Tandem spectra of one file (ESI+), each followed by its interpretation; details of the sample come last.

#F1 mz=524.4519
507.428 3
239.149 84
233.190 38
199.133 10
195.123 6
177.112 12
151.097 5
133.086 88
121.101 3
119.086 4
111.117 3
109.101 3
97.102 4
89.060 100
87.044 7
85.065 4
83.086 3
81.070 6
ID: C28H62NO7+; most likely C28H58O7 as [M+NH4]+. No structure assigned. Confidence 0.75. Elutes at 11.7 min.
Possible structures for C28H58O7 [M+NH4]+ (probability): 24% CCCCCCCCCCCCCCCCOCCOCCOCCOCCOCCOCCO; 3% CCCCCCCCCCCCCCCCC(O)COCCOCCOCCOCCOCCO (in silico); 73% not listed

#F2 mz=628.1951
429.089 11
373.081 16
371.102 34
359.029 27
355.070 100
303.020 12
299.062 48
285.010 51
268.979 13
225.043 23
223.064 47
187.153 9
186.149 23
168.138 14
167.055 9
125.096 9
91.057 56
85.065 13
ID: Likely siloxane background ion. Confidence 0.95. Elutes at 11.7 min.

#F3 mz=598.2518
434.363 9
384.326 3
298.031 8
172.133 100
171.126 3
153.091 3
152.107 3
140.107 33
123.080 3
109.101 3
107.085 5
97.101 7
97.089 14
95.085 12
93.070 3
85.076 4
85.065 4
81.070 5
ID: Small ions: 172.133 C9H18NO2+, 140.107 C8H14NO+, 97.101 C7H13+, 95.085 C7H11+, 81.070 C6H9+. No formula scored well. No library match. Elutes at 11.9 min.

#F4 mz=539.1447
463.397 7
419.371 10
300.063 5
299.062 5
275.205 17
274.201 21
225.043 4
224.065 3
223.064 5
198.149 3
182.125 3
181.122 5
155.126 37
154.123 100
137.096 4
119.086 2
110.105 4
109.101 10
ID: Small ions: 154.123 C9H16NO+, 109.101 C8H13+. No formula scored well. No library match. Elutes at 12.0 min.

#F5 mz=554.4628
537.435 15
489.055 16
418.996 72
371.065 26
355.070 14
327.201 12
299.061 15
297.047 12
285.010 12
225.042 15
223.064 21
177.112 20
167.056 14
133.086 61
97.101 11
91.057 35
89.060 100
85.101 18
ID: [M+NH4]+ of C29H60O8; a weak lead is CCCCCCCCCCCCCCCOCCOCCOCCOCCOCCOCCOCCO or something close to it. Elutes at 11.7 min.

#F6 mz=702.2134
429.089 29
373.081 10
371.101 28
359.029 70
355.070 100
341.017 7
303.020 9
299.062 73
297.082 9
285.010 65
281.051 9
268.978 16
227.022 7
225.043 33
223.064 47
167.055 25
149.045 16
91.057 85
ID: Likely siloxane background ion. Confidence 0.95. Elutes at 12.1 min.

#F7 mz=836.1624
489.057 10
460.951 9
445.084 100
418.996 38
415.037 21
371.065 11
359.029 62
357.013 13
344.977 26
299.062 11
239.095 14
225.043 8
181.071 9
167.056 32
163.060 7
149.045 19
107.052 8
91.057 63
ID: Small ions: 163.060 C6H11O5+, 149.045 C5H9O5+. No formula scored well. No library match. Elutes at 12.0 min.

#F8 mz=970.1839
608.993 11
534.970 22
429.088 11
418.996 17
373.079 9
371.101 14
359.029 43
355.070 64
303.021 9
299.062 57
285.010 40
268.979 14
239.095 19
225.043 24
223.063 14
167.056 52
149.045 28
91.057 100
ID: Likely siloxane background ion. Confidence 0.95. Elutes at 11.9 min.

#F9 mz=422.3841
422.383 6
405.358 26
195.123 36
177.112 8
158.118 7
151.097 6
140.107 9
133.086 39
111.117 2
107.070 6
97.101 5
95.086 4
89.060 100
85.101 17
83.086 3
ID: Neutral losses: NH3 to 405.358. [M+NH4]+ of C23H48O5; a weak lead is 2-[2-[2-(2-pentadecoxyethoxy)ethoxy]ethoxy]ethanol, CCCCCCCCCCCCCCCOCCOCCOCCOCCO or something close to it. Class: Organooxygen compounds. Confidence 0.56. Elutes at 11.7 min.
Possible structures for C23H48O5 [M+NH4]+ (probability): 56% 2-[2-[2-(2-pentadecoxyethoxy)ethoxy]ethoxy]ethanol, CCCCCCCCCCCCCCCOCCOCCOCCOCCO; 44% not listed

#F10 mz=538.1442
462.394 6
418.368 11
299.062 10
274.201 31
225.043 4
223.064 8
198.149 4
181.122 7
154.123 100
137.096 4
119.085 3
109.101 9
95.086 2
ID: Likely siloxane background ion. A better scan would help confirm this. Confidence 0.93. Elutes at 12.0 min.

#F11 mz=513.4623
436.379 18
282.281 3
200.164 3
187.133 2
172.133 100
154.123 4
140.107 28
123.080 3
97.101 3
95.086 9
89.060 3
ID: Small ions: 172.133 C9H18NO2+, 140.107 C8H14NO+, 95.086 C7H11+. Ranked ion formulas (unconfirmed): C30H61N2O4+ (score 0.89, explains 90%). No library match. Elutes at 11.9 min.

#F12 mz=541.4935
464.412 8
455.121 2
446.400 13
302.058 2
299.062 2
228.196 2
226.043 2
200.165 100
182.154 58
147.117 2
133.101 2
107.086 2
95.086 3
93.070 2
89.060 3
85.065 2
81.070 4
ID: Ion formula probably C32H65N2O4+. Confidence 0.88. Elutes at 11.9 min.

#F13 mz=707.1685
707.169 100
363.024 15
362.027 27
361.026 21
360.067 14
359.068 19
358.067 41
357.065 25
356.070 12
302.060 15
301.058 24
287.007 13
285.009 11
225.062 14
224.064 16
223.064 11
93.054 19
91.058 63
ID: Small ions: 93.054 C3H9O3+. Ranked ion formulas (unconfirmed): C30H35N4O12S2+ (score 0.10, explains 100%). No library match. Elutes at 12.1 min.

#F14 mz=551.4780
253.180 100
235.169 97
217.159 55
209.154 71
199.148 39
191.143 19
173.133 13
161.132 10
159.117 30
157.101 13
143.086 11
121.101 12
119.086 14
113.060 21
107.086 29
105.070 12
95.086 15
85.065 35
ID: Small ions: 159.117 C12H15+, 113.060 C6H9O2+, 107.086 C8H11+, 95.086 C7H11+, 85.065 C5H9O+. No formula scored well. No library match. Elutes at 12.0 min.

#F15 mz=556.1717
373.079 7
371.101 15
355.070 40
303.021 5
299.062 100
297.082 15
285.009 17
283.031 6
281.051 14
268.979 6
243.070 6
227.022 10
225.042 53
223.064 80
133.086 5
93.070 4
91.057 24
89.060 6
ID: Small ions: 89.060 C4H9O2+. No formula scored well. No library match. Elutes at 11.7 min.

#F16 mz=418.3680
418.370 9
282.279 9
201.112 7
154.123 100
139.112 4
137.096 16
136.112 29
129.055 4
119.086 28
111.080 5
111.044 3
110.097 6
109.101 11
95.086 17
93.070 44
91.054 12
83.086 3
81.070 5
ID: Ion formula probably C27H48NO2+. Confidence 0.60. Elutes at 11.8 min.

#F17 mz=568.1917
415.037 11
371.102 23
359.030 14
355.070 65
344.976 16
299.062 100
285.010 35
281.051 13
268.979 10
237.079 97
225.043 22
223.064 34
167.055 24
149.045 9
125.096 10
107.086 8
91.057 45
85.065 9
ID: Small ions: 125.096 C8H13O+, 107.086 C8H11+, 85.065 C5H9O+. No formula scored well. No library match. Elutes at 11.9 min.

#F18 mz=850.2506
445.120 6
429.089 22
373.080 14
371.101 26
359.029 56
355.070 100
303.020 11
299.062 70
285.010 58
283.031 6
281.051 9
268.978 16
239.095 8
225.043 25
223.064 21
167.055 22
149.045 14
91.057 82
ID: Likely siloxane background ion. Confidence 0.95. Elutes at 11.9 min.

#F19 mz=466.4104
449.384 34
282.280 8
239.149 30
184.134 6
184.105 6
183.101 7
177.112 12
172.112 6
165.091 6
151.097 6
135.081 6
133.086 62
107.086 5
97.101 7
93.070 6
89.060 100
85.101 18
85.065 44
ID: Neutral losses: NH3 to 449.384. [M+NH4]+ of C25H52O6; a weak lead is CCCCCCCCCCCCCCCOCCOCCOCCOCCOCCO or something close to it. Confidence 0.51. Elutes at 11.7 min.
Possible structures for C25H52O6 [M+NH4]+ (probability): 27% CCCCCCCCCCCCCCCOCCOCCOCCOCCOCCO; 73% not listed

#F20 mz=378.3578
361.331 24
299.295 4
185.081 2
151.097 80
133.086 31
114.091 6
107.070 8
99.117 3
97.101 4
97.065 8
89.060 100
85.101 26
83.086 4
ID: Neutral losses: NH3 to 361.331. [M+NH4]+ of C21H44O4; a weak lead is 2-[2-(2-pentadecoxyethoxy)ethoxy]ethanol, CCCCCCCCCCCCCCCOCCOCCOCCO or something close to it. Confidence 0.66. Elutes at 11.7 min.
Possible structures for C21H44O4 [M+NH4]+ (probability): 66% 2-[2-(2-pentadecoxyethoxy)ethoxy]ethanol, CCCCCCCCCCCCCCCOCCOCCOCCO; 34% not listed

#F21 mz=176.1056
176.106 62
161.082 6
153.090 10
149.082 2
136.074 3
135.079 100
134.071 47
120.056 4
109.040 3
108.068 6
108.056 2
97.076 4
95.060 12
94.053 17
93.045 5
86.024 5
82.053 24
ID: Small ions: 161.082 C8H9N4+, 134.071 C7H8N3+. No formula scored well. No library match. Elutes at 12.0 min.

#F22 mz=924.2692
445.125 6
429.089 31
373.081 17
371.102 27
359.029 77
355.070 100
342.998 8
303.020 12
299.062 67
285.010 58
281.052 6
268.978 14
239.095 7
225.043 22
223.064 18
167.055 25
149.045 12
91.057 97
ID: Likely siloxane background ion. Confidence 0.95. Elutes at 11.9 min.

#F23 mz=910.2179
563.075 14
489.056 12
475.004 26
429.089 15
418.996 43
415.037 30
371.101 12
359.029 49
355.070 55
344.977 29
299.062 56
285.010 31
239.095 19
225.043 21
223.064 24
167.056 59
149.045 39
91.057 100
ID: Likely siloxane background ion. Confidence 0.95. Elutes at 12.0 min.

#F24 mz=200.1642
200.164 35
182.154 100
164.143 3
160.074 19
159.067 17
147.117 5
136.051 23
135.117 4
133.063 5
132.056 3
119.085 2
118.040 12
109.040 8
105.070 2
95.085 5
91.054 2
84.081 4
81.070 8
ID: Neutral losses: H2O to 182.154. C11H22NO2+; most likely C11H21NO2 as [M+H]+. No structure assigned. Confidence 0.86. Elutes at 11.8 min.

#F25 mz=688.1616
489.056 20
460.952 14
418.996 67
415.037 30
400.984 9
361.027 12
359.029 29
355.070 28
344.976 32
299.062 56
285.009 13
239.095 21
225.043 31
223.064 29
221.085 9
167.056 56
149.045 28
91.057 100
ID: Likely siloxane background ion. Confidence 0.95. Elutes at 12.0 min.

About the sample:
Source given for the study: environmental samples
MS platform: Q Exactive
Study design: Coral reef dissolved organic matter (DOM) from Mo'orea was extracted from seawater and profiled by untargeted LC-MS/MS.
Material: seawater DOM (PPL extract)
Method: Q Exactive LC-MS/MS, PPL extract
Setting: coral reef, Mo'orea
Title: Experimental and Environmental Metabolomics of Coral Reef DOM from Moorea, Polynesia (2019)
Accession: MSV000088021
